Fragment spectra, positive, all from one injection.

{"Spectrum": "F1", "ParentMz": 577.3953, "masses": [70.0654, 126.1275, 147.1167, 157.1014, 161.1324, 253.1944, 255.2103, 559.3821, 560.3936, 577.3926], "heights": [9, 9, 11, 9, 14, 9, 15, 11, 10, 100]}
Tentative composition C33H54NO7+. What was isolated is the M+1 isotope of that ion. RT 518 s.

{"Spectrum": "F2", "ParentMz": 709.2708, "Charge": "1+", "masses": [172.0393, 190.0500, 204.0656, 230.1047, 271.1075, 272.1152, 300.1098, 318.1208, 325.1180, 357.1447], "heights": [33, 4, 100, 3, 3, 4, 6, 10, 14, 10], "annotation": ["C10H6NO2+", "", "C11H10NO3+", "", "", "", "", "", "C18H17N2O4+", "C19H21N2O5+"]}
Tentative composition C35H41N4O12+. RT 541 s.
Chance of each structure for C35H40N4O12 [M+H]+: 12% COC(=O)C1C(=O)c2c([nH]c(Cc3[nH]c(C=O)c(C)c3CCO)c2C)C1c1[nH]c(CC2NC(=O)C(C(O)CO)=C2C(=O)O)c(C)c1CCC(=O)O (in silico); 88% none of these

{"Spectrum": "F3", "ParentMz": 476.2486, "Charge": "1+", "masses": [71.0858, 86.0601, 99.0805, 116.1069, 143.1067, 154.0863, 198.1124, 216.1232, 314.1956, 360.1655], "heights": [7, 21, 8, 12, 8, 5, 100, 75, 40, 8], "annotation": ["C5H11+", "C4H8NO+", "C6H11O+", "C6H14NO+", "C8H15O2+", "C8H12NO2+", "C10H16NO3+", "C10H18NO4+", "C16H28NO5+", "C16H26NO8+"]}
Tentative composition C22H38NO10+. RT 536 s.

{"Spectrum": "F4", "ParentMz": 541.2639, "Charge": "1+", "masses": [81.0700, 85.0285, 85.0649, 107.0855, 121.1011, 149.0961, 153.0909, 173.1324, 275.2002, 293.2104], "heights": [23, 28, 23, 23, 35, 29, 24, 25, 100, 79], "annotation": ["C6H9+", "C4H5O2+", "C5H9O+", "C8H11+", "C9H13+", "C10H13O+", "C9H13O2+", "C13H17+", "C18H27O2+", "C18H29O3+"]}
C27H41O11+; most likely C27H40O11 as [M+H]+. No structure assigned. RT 609 s.

{"Spectrum": "F5", "ParentMz": 527.2462, "masses": [81.0701, 245.0631, 261.1828, 279.1928, 289.0524, 441.2472, 465.2449, 483.2579, 509.2373, 527.2484], "heights": [4, 8, 3, 7, 12, 9, 4, 35, 11, 100], "annotation": ["C6H9+", "C8H14NaO7+", "C15H26NaO2+", "C15H28NaO3+", "C9H14NaO9+", "", "C23H38NaO8+ (loss of CH2O3)", "C23H40NaO9+ (loss of CO2)", "C24H38NaO10+ (loss of H2O)", "C24H40NaO11+ (precursor)"]}
C24H40NaO11+; most likely C24H40O11 as [M+Na]+. No structure assigned. RT 595 s.

{"Spectrum": "F6", "ParentMz": 357.1448, "masses": [116.0494, 122.0599, 136.0757, 144.0444, 162.0549, 172.0392, 204.0656], "heights": [4, 2, 2, 10, 5, 64, 100], "annotation": ["C8H6N+", "", "", "C9H6NO+", "C9H8NO2+", "C10H6NO2+", "C11H10NO3+"]}
C19H21N2O5+; most likely C19H20N2O5 as [M+H]+. No structure assigned. RT 554 s.

{"Spectrum": "F7", "ParentMz": 441.1733, "Charge": "1+", "masses": [107.0855, 119.0855, 121.1011, 133.1011, 175.1481, 177.1638, 205.1587, 289.0524, 397.1833, 441.1721], "heights": [16, 24, 25, 25, 70, 26, 18, 36, 36, 100], "annotation": ["C8H11+", "C9H11+", "C9H13+", "C10H13+", "C13H19+", "C13H21+", "C14H21O+", "C9H14NaO9+", "C18H30NaO8+ (loss of CO2)", "C19H30NaO10+ (precursor)"]}
C19H30NaO10+; most likely C19H30O10 as [M+Na]+. No structure assigned. A better scan would help confirm this. RT 570 s.
Chance of each structure for C19H30O10 [M+Na]+: 11% CC(C)C1=CC(OC2OC(COC(=O)CC(=O)O)C(O)C(O)C2O)C(C)(O)CC1; 89% none of these

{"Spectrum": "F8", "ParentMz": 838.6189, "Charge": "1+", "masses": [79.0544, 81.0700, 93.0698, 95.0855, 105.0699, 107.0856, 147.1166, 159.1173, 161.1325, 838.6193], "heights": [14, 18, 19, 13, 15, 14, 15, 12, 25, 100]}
By mass alone: 161.1325 C12H17+, 159.1173 C12H15+, 147.1166 C11H15+, 107.0856 C8H11+, 105.0699 C8H9+, 95.0855 C7H11+, 93.0698 C7H9+, 81.0700 C6H9+, 79.0544 C6H7+. No formula scored well. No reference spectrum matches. RT 620 s.

{"Spectrum": "F9", "ParentMz": 416.3520, "Charge": "1+", "masses": [70.0654, 147.1167, 161.1325, 167.0703, 181.0495, 191.0703, 255.2106, 273.2209, 398.3419, 416.3524], "heights": [4, 4, 20, 15, 8, 4, 9, 7, 11, 100], "annotation": ["C4H8N+", "C11H15+", "C12H17+", "", "", "", "C19H27+", "C19H29O+", "C27H44NO+ (loss of H2O)", "C27H46NO2+ (precursor)"]}
[M+H]+ of C27H45NO2, probably Tomatidine, CC1CCC2(NC1)OC1CC3C4CCC5CC(O)CCC5(C)C4CCC3(C)C1C2C. Class: Steroids and steroid derivatives. RT 540 s.
Chance of each structure for C27H45NO2 [M+H]+: 80% Tomatidine, CC1CCC2(NC1)OC1CC3C4CCC5CC(O)CCC5(C)C4CCC3(C)C1C2C; 20% none of these

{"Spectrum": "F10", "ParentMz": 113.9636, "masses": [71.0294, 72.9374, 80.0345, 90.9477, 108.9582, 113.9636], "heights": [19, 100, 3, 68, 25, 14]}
Likely iron adduct ion: FeC2H4NO+. RT 588 s.

{"Spectrum": "F11", "ParentMz": 432.2594, "Charge": "1+", "masses": [105.0701, 107.0855, 137.0961, 147.1168, 161.1325, 189.1274, 207.1379, 225.1486, 273.2209, 414.3365], "heights": [20, 81, 100, 41, 32, 84, 66, 20, 28, 54], "annotation": ["C8H9+", "C8H11+", "C9H13O+", "C11H15+", "C12H17+", "C13H17O+", "C13H19O2+", "C13H21O3+", "C19H29O+", ""]}
C21H38NO8+; most likely C21H34O8 as [M+NH4]+. No structure assigned. A better scan would help confirm this. RT 503 s.

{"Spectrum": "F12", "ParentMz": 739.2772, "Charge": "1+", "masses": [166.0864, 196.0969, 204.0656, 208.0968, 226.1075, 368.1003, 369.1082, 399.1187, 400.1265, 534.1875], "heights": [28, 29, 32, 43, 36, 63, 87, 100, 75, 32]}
No formula scored well. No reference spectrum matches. RT 533 s.

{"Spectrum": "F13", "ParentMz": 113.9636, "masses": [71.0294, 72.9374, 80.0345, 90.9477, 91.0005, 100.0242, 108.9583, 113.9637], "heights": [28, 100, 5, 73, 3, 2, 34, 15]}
Likely iron adduct ion: FeC2H4NO+. RT 607 s.

{"Spectrum": "F14", "ParentMz": 693.2769, "Charge": "1+", "masses": [166.0862, 172.0394, 204.0656, 255.1124, 259.1075, 273.1228, 301.1176, 319.1286, 337.1393, 536.2025], "heights": [5, 10, 26, 6, 71, 6, 75, 100, 18, 5], "annotation": ["C9H12NO2+", "C10H6NO2+", "C11H10NO3+", "C15H15N2O2+", "C14H15N2O3+", "C15H17N2O3+", "C16H17N2O4+", "C16H19N2O5+", "C16H21N2O6+", "C28H30N3O8+"]}
C35H41N4O11+; most likely C35H40N4O11 as [M+H]+. No structure assigned. RT 536 s.

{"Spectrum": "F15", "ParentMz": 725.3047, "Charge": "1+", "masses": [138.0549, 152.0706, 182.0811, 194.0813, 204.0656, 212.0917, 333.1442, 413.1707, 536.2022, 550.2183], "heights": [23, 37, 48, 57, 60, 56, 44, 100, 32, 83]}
By mass alone: 152.0706 C8H10NO2+, 138.0549 C7H8NO2+. No formula scored well. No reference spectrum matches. RT 533 s.

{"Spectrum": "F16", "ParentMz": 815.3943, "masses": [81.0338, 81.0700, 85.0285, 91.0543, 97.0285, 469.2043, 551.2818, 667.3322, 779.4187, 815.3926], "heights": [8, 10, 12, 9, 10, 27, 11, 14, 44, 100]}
Precursor loses HCl to 779.4187. By mass alone: 97.0285 C5H5O2+, 91.0543 C7H7+, 85.0285 C4H5O2+, 81.0700 C6H9+, 81.0338 C5H5O+. No formula scored well. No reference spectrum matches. RT 649 s.

{"Spectrum": "F17", "ParentMz": 675.2664, "Charge": "1+", "masses": [110.0964, 138.0913, 166.0862, 249.1021, 454.1396, 472.1500, 492.1764, 504.1762, 639.2453, 657.2552], "heights": [31, 37, 39, 24, 40, 100, 46, 29, 23, 64], "annotation": ["C7H12N+", "C8H12NO+", "C9H12NO2+", "C16H13N2O+", "C26H20N3O5+", "C26H22N3O6+", "C26H26N3O7+", "C27H26N3O7+", "C35H35N4O8+ (loss of 2 H2O)", "C35H37N4O9+ (loss of H2O)"]}
C35H39N4O10+; most likely C35H38N4O10 as [M+H]+. No structure assigned. Class: Tetrapyrroles and derivatives. RT 613 s.

{"Spectrum": "F18", "ParentMz": 443.1891, "Charge": "1+", "masses": [95.0854, 119.0855, 147.1169, 165.0910, 175.1125, 214.1802, 357.1884, 399.1991, 407.2404, 443.1877], "heights": [6, 10, 8, 20, 6, 12, 14, 47, 19, 100], "annotation": ["C7H11+", "C9H11+", "C11H15+", "C10H13O2+", "C12H15O+", "", "C16H30NaO7+ (loss of C3H2O3)", "C18H32NaO8+ (loss of CO2)", "", "C19H32NaO10+ (precursor)"]}
C19H32NaO10+; most likely C19H32O10 as [M+Na]+. No structure assigned. RT 612 s.

{"Spectrum": "F19", "ParentMz": 181.0858, "masses": [85.0648, 93.0699, 95.0855, 97.0284, 107.0855, 121.1012, 135.1168, 145.1011, 163.0390, 163.1117], "heights": [78, 32, 33, 64, 68, 38, 100, 32, 30, 86], "annotation": ["C5H9O+ (loss of C5H4O2)", "C7H9+ (loss of C3H4O3)", "C7H11+ (loss of C3H2O3)", "C5H5O2+ (loss of C5H8O)", "C8H11+ (loss of C2H2O3)", "", "", "", "", ""]}
The ion is C10H13O3+. RT 629 s.

{"Spectrum": "F20", "ParentMz": 617.2776, "Charge": "1+", "masses": [97.0284, 167.0317, 251.0888, 269.0992, 287.1096, 353.1570, 371.1678, 515.2083, 573.3629, 617.2770], "heights": [1, 2, 10, 6, 59, 7, 11, 2, 2, 100], "annotation": ["", "", "C11H16NaO5+", "C11H18NaO6+", "C11H20NaO7+", "C16H26NaO7+", "C16H28NaO8+", "", "", "C27H46NaO14+ (precursor)"]}
[M+Na]+ of C27H46O14; a weak lead is CC(C)CC(=O)OC1C(CO)OC(OC2(CO)OC(CO)C(O)C2O)C(OC(=O)CC(C)C)C1OC(=O)CC(C)C or something close to it. Class: Saccharolipids. RT 628 s.

{"Spectrum": "F21", "ParentMz": 437.1053, "masses": [178.9950, 207.0266, 225.0370, 239.0526, 253.0680, 351.1421, 393.1521, 409.0741, 423.0899, 437.1035], "heights": [33, 27, 26, 8, 35, 6, 26, 100, 27, 55], "annotation": ["C6H4NaO5+", "C8H8NaO5+", "C8H10NaO6+", "C9H12NaO6+", "C10H14NaO6+", "", "", "C16H18NaO11+ (loss of C2H4)", "C17H20NaO11+ (loss of CH2)", "C18H22NaO11+ (precursor)"]}
Tentative composition C18H22NaO11+. A better scan would help confirm this. RT 576 s.

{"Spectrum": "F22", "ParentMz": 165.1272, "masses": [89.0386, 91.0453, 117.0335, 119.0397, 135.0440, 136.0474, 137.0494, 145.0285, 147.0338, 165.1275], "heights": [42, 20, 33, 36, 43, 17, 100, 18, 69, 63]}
Tentative composition C11H17O+. Some main peaks are unassigned, so the spectrum may be mixed. RT 522 s.

{"Spectrum": "F23", "ParentMz": 707.2946, "Charge": "1+", "masses": [172.0392, 204.0656, 257.1280, 273.1230, 289.1177, 300.1097, 315.1331, 333.1442, 351.1552, 550.2183], "heights": [6, 13, 4, 11, 8, 5, 5, 100, 9, 7], "annotation": ["C10H6NO2+", "C11H10NO3+", "C15H17N2O2+", "C15H17N2O3+", "C15H17N2O4+", "", "C17H19N2O4+", "C17H21N2O5+", "C17H23N2O6+", "C29H32N3O8+"]}
C36H43N4O11+; most likely C36H42N4O11 as [M+H]+. No structure assigned. A better scan would help confirm this. RT 545 s.

{"Spectrum": "F24", "ParentMz": 349.2375, "Charge": "1+", "masses": [79.0544, 81.0700, 91.0542, 93.0699, 105.0698, 107.0855, 145.1012, 257.1897, 275.2000, 349.2370], "heights": [83, 58, 58, 66, 72, 100, 99, 61, 96, 84], "annotation": ["C6H7+", "C6H9+", "C7H7+", "C7H9+", "C8H9+", "C8H11+", "C11H13+", "C18H25O+ (loss of C3H8O3)", "C18H27O2+ (loss of C3H6O2)", "C21H33O4+ (precursor)"]}
Tentatively the lipid MG 18:4;O (C21H34O5, [M+H-H2O]+). RT 555 s.

{"Spectrum": "F25", "ParentMz": 710.4481, "Charge": "1+", "masses": [70.0654, 73.0286, 85.0284, 97.0284, 126.1277, 147.1167, 161.1325, 255.2106, 692.4362, 710.4474], "heights": [6, 13, 5, 6, 5, 6, 14, 9, 7, 100], "annotation": ["C4H8N+", "C3H5O2+", "C4H5O2+", "C5H5O2+", "C8H16N+", "C11H15+", "C12H17+", "C19H27+", "C38H62NO10+ (loss of H2O)", "C38H64NO11+ (precursor)"]}
[M+H]+ of C38H63NO11; a weak lead is CC1CCC2(NC1)OC1CC3C4CCC5CC(OC6OC(CO)C(OC7OCC(O)C(O)C7O)C(O)C6O)CCC5(C)C4CCC3(C)C1C2C or something close to it. Class: Steroids and steroid derivatives. RT 515 s.
Chance of each structure for C38H63NO11 [M+H]+: 33% CC1CCC2(NC1)OC1CC3C4CCC5CC(OC6OC(CO)C(OC7OCC(O)C(O)C7O)C(O)C6O)CCC5(C)C4CCC3(C)C1C2C; 4% CC1CCC2(NC1)OC1CC3C4CCC5CC(OC6OC(CO)C(O)C(OC7OCC(O)C(O)C7O)C6O)CCC5(C)C4CCC3(C)C1C2C; 3% CC1CCC2(NC1)OC1CC3C4CCC5CC(OC6OC(COC7OCC(O)C(O)C7O)C(O)C(O)C6O)CCC5(C)C4CCC3(C)C1C2C; 60% none of these

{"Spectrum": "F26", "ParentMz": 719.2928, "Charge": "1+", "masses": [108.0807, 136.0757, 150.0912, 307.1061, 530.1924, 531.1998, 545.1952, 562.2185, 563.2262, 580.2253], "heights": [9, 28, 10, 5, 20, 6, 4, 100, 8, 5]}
By mass alone: 150.0912 C9H12NO+, 136.0757 C8H10NO+, 108.0807 C7H10N+. No formula scored well. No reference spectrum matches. RT 579 s.

{"Spectrum": "F27", "ParentMz": 675.2662, "Charge": "1+", "masses": [110.0964, 138.0913, 166.0863, 365.1133, 454.1394, 472.1493, 504.1763, 518.1918, 625.2292, 657.2557], "heights": [23, 31, 35, 22, 41, 64, 28, 100, 39, 30], "annotation": ["C7H12N+", "C8H12NO+", "C9H12NO2+", "C20H17N2O5+", "C26H20N3O5+", "C26H22N3O6+", "C27H26N3O7+", "C28H28N3O7+", "C34H33N4O8+ (loss of CH6O2)", "C35H37N4O9+ (loss of H2O)"]}
C35H39N4O10+; most likely C35H38N4O10 as [M+H]+. No structure assigned. Class: Tetrapyrroles and derivatives. RT 549 s.
Chance of each structure for C35H38N4O10 [M+H]+: 5% C=CC1=C(C)C(Cc2[nH]c(C3c4[nH]c(Cc5[nH]c(C=O)c(C)c5CCO)c(C(=O)O)c4C(=O)C3C(=O)OC)c(CCC(=O)O)c2C)NC1=O (in silico); 4% C=CC1=C(C(=O)O)C(Cc2[nH]c(C3c4[nH]c(Cc5[nH]c(C=O)c(C)c5CCO)c(C)c4C(=O)C3C(=O)OC)c(CCC(=O)O)c2C)NC1=O (in silico); 3% C=CC1=C(C(=O)O)C(CC2=NC(=C3c4[nH]c(Cc5[nH]c(C=O)c(C)c5CCO)c(C)c4C(=O)C3C(=O)OC)C(CCC(=O)O)C2C)NC1=O (in silico); 88% none of these

{"Spectrum": "F28", "ParentMz": 283.1534, "Charge": "1+", "masses": [93.0699, 105.0698, 107.0854, 121.1011, 135.0803, 145.1011, 163.1117, 191.1065, 242.2841, 283.1531], "heights": [60, 41, 57, 54, 32, 49, 100, 78, 85, 43], "annotation": ["C7H9+", "C8H9+", "C8H11+", "C9H13+", "C9H11O+", "C11H13+", "C11H15O+", "C12H15O2+ (loss of C3H8O3)", "", "C15H23O5+ (precursor)"]}
C15H23O5+; most likely C15H22O5 as [M+H]+. No structure assigned. RT 633 s.

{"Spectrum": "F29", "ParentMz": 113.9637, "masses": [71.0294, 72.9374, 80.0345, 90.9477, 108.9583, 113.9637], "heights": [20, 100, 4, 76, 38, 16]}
Likely iron adduct ion: FeC2H4NO+. RT 597 s.

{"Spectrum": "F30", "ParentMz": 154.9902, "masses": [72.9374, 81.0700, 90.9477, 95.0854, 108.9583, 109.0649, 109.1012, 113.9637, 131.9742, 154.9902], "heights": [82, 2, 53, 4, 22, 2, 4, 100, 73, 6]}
Reads as inorganic or metal-containing ion. RT 601 s.

{"Spectrum": "F31", "ParentMz": 710.4494, "Charge": "1+", "masses": [70.0654, 73.0287, 85.0285, 97.0284, 126.1277, 147.1167, 161.1325, 255.2104, 692.4365, 710.4474], "heights": [7, 14, 5, 6, 6, 7, 14, 9, 8, 100], "annotation": ["C4H8N+", "C3H5O2+", "C4H5O2+", "C5H5O2+", "C8H16N+", "C11H15+", "C12H17+", "C19H27+", "C38H62NO10+ (loss of H2O)", "C38H64NO11+ (precursor)"]}
[M+H]+ of C38H63NO11; a weak lead is CC1CCC2(NC1)OC1CC3C4CCC5CC(OC6OC(CO)C(OC7OCC(O)C(O)C7O)C(O)C6O)CCC5(C)C4CCC3(C)C1C2C or something close to it. Class: Steroids and steroid derivatives. RT 514 s.
Chance of each structure for C38H63NO11 [M+H]+: 33% CC1CCC2(NC1)OC1CC3C4CCC5CC(OC6OC(CO)C(OC7OCC(O)C(O)C7O)C(O)C6O)CCC5(C)C4CCC3(C)C1C2C; 4% CC1CCC2(NC1)OC1CC3C4CCC5CC(OC6OC(CO)C(O)C(OC7OCC(O)C(O)C7O)C6O)CCC5(C)C4CCC3(C)C1C2C; 3% CC1CCC2(NC1)OC1CC3C4CCC5CC(OC6OC(COC7OCC(O)C(O)C7O)C(O)C(O)C6O)CCC5(C)C4CCC3(C)C1C2C; 60% none of these

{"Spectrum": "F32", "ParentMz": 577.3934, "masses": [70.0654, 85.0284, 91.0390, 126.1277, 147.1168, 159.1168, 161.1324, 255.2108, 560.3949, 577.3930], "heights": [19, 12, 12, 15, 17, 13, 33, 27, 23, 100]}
C33H54NO7+; most likely C33H53NO7 as [M+H]+. No structure assigned. Class: Steroids and steroid derivatives. What was isolated is the M+1 isotope of that ion. RT 513 s.

{"Spectrum": "F33", "ParentMz": 416.3523, "Charge": "1+", "masses": [70.0654, 126.1275, 147.1168, 161.1324, 167.0702, 181.0493, 255.2104, 273.2207, 398.3419, 416.3522], "heights": [4, 4, 4, 20, 14, 4, 9, 8, 13, 100], "annotation": ["C4H8N+", "C8H16N+", "C11H15+", "C12H17+", "", "", "C19H27+", "C19H29O+", "C27H44NO+ (loss of H2O)", "C27H46NO2+ (precursor)"]}
[M+H]+ of C27H45NO2, probably Tomatidine, CC1CCC2(NC1)OC1CC3C4CCC5CC(O)CCC5(C)C4CCC3(C)C1C2C. Class: Steroids and steroid derivatives. RT 549 s.
Chance of each structure for C27H45NO2 [M+H]+: 81% Tomatidine, CC1CCC2(NC1)OC1CC3C4CCC5CC(O)CCC5(C)C4CCC3(C)C1C2C; 19% none of these

{"Spectrum": "F34", "ParentMz": 301.1638, "Charge": "1+", "masses": [81.0700, 93.0699, 107.0855, 121.1012, 163.1118, 167.1067, 169.0860, 191.1066, 255.1126, 301.1640], "heights": [46, 56, 40, 53, 58, 30, 47, 30, 100, 55], "annotation": ["C6H9+", "C7H9+", "C8H11+", "C9H13+", "C11H15O+", "C10H15O2+", "C9H13O3+", "C12H15O2+", "", "C15H25O6+ (precursor)"]}
Tentative composition C15H25O6+. A better scan would help confirm this. RT 575 s.

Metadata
Organism or sample type: Solanum lycopersicum
MS platform: Q Exactive
Sample metadata: extract: methanol-water (1:1); material: Seedling; time: 3 days post planting; method: Scherzo column, positive ESI, Q Exactive
Title: Tomato Endophyte Positive Mode
Accession: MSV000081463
